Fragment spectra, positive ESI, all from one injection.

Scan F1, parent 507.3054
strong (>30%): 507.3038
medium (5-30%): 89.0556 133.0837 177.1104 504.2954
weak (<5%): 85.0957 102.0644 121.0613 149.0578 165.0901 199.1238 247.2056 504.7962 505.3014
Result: Small ions: 102.0644 C3H8N3O+. RT 4.7 min.

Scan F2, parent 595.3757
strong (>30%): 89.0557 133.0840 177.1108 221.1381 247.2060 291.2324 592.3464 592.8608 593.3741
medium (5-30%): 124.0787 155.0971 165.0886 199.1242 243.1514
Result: Ion C31H56NaO9+, likely [M+Na]+ of C31H56O9; structure open. (p = 0.74). RT 4.7 min.
Structure candidates for C31H56O9 [M+Na]+, most likely first: 31% CCCCCCCCCc1ccc(OCCOCCOCCOCCOCCOCCOCCOCCO)cc1 | 17% CCCCCCC(C)(C)c1ccc(OCCOCCOCCOCCOCCOCCOCCOCCO)cc1 | 52% not listed

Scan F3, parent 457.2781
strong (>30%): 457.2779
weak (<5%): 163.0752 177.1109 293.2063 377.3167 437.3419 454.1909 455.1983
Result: Ion formula probably C22H42NaO8+. This ion alone may not settle the call. RT 4.5 min.

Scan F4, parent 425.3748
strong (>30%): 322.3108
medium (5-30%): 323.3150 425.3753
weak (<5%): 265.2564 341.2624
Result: Tentatively CCCCCCCCC=CCCCCCCCC(=O)NCCC[N+](C)(C)CC(=O)[O-] or a related isomer (C25H48N2O3, [M+H]+). (p = 0.69). RT 4.5 min.
Structure candidates for C25H48N2O3 [M+H]+, most likely first: 69% CCCCCCCCC=CCCCCCCCC(=O)NCCC[N+](C)(C)CC(=O)[O-] | 31% not listed

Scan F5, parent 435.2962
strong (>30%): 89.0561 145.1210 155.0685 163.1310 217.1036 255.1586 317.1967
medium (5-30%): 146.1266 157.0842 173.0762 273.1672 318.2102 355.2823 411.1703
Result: Tentatively Bis[2-(2-butoxyethoxy)ethyl] hexandioate, CCCCOCCOCCOC(=O)CCCCC(=O)OCCOCCOCCCC or a related isomer (C22H42O8, [M+H]+). A better scan would help confirm this. (p = 0.54). RT 4.5 min.
Structure candidates for C22H42O8 [M+H]+, most likely first: 16% Bis[2-(2-butoxyethoxy)ethyl] hexandioate, CCCCOCCOCCOC(=O)CCCCC(=O)OCCOCCOCCCC | 4% CCCCCCCCCCCC(=O)OCC(O)C1OCC(OCCO)C1OCCO | 80% not listed

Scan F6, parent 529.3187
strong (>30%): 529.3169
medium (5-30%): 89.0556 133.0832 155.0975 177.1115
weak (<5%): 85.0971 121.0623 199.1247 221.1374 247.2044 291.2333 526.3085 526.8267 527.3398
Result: Unknown. RT 4.7 min.

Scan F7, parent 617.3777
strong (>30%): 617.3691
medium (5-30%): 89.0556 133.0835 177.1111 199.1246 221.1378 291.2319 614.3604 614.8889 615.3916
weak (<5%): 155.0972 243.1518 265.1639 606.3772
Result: Ion formula probably C28H57O14+. A better scan would help confirm this. RT 4.7 min.

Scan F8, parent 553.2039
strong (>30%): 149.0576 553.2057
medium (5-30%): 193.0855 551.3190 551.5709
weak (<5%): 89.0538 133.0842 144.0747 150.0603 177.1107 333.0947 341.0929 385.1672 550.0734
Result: Ion formula probably C30H31O10+. What was isolated is the M+2 isotope of that ion. (p = 0.54). RT 4.5 min.

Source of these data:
Organism: Homo sapiens
Mass spectrometer: maXis
Material: skin
Clinical group: healthy
Project: DrugMetabolism
